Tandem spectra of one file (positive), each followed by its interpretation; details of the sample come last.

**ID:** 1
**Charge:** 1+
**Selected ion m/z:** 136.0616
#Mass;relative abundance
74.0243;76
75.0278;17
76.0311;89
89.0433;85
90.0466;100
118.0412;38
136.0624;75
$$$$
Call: Ion formula probably C5H6N5+. Some main peaks are unassigned, so the spectrum may be mixed. The spectrum may be mixed. Eluted at 506 s. Collision energy 35.

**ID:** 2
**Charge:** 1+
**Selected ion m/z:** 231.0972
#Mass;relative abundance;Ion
70.0658;100;C4H8N+
141.0007;3;
231.0978;13;C9H15N2O5+ (precursor)
$$$$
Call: [M+H]+ of C9H14N2O5; a weak lead is H-Pro-Asp-OH, O=C(O)CC(NC(=O)C1CCCN1)C(=O)O or something close to it. Eluted at 513 s. Collision energy 35.
Ranked candidates for C9H14N2O5 [M+H]+: H-Pro-Asp-OH, O=C(O)CC(NC(=O)C1CCCN1)C(=O)O: 0.53; something else: 0.47

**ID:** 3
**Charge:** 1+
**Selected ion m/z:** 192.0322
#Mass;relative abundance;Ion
58.9955;4;
86.9903;10;C3H3OS+
88.0398;26;C3H6NO2+
100.0219;25;C4H6NS+
105.0008;16;C3H5O2S+
129.0004;5;C5H5O2S+
145.9813;2;
146.0270;100;C5H8NO2S+
175.0059;6;C6H7O4S+
192.0325;7;C6H10NO4S+ (precursor)
$$$$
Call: Tentatively 2-methyl-1,3-thiazolidine-2,4-dicarboxylic acid, CC1(C(=O)O)NC(C(=O)O)CS1 (C6H9NO4S, [M+H]+). Eluted at 512 s. Collision energy 35.
Ranked candidates for C6H9NO4S [M+H]+: 2-methyl-1,3-thiazolidine-2,4-dicarboxylic acid, CC1(C(=O)O)NC(C(=O)O)CS1: 0.50; 2-(carboxymethyl)-1,3-thiazolidine-4-carboxylic acid, O=C(O)CC1NC(C(=O)O)CS1: 0.08; 2-methyl-1,3-thiazolidine-2,5-dicarboxylic acid, CC1(C(=O)O)NCC(C(=O)O)S1: 0.05; thiomorpholine-3,5-dicarboxylic acid, O=C(O)C1CSCC(C(=O)O)N1: 0.04; something else: 0.33

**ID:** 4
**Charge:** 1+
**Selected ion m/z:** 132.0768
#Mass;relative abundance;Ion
58.9535;4;
81.8817;5;
86.0518;7;
86.0606;6;
86.0972;18;
90.0555;96;C3H8NO2+
127.9824;4;
132.0768;100;C4H10N3O2+ (precursor)
$$$$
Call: Tentatively Creatine, CN(CC(=O)O)C(=N)N (C4H9N3O2, [M+H]+). Eluted at 522 s. Collision energy 35.
Ranked candidates for C4H9N3O2 [M+H]+: Creatine, CN(CC(=O)O)C(=N)N: 0.67; something else: 0.33

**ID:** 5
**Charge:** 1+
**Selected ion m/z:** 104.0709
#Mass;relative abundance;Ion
57.0344;17;C3H5O+
58.0661;8;C3H8N+
75.0450;7;C3H7O2+
86.0606;100;C4H8NO+
87.0449;13;C4H7O2+
104.0710;79;C4H10NO2+ (precursor)
$$$$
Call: Tentatively 3-aminoisobutanoic acid, CC(CN)C(=O)O (C4H9NO2, [M+H]+). Eluted at 503 s. Collision energy 35.
Ranked candidates for C4H9NO2 [M+H]+: 3-aminoisobutanoic acid, CC(CN)C(=O)O: 0.62; something else: 0.38

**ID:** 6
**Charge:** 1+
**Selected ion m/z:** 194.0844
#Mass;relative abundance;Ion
71.0736;5;
72.0814;54;C4H10N+
87.0446;7;C4H7O2+
90.0466;3;
114.0665;4;
123.0113;30;C3H7O3S+
135.0438;10;
141.0214;4;
147.0302;4;
147.0806;15;
148.0242;8;
148.0325;9;
148.1113;3;
194.0846;100;C7H16NO3S+ (precursor)
$$$$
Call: Ion formula probably C7H16NO3S+. Eluted at 509 s. Collision energy 35.

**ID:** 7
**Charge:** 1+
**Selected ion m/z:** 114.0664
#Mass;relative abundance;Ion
69.0706;6;
86.0718;8;C3H8N3+
114.0666;100;C4H8N3O+ (precursor)
$$$$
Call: Tentatively Creatinine, CN1CC(=O)NC1=N (C4H7N3O, [M+H]+). This scan alone may not settle the call. Eluted at 519 s. Collision energy 35.
Ranked candidates: Creatinine, CN1CC(=O)NC1=N as [M+H]+: 0.58; Creatine, CN(CC(=O)O)C(=N)N as [M+H-H2O]+: 0.06; something else: 0.36

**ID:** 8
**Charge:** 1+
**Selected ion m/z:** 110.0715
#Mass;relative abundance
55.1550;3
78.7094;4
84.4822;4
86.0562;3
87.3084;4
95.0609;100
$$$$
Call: Ion formula probably C5H8N3+. This scan alone may not settle the call. Eluted at 516 s. Collision energy 35.

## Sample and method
Species: Mus musculus
Mass spectrometer: Thermo Q Exactive Orbitrap
Preparation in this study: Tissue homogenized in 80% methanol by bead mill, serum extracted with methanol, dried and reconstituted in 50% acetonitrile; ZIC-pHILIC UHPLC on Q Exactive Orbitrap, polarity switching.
Genotype: wild type dam
Health: normal pregnancy (euglycemic)
Time: embryonic day 10
Treatment: 13C-glucose infusion of dam for 3 hours
Material: fetal brain
Study: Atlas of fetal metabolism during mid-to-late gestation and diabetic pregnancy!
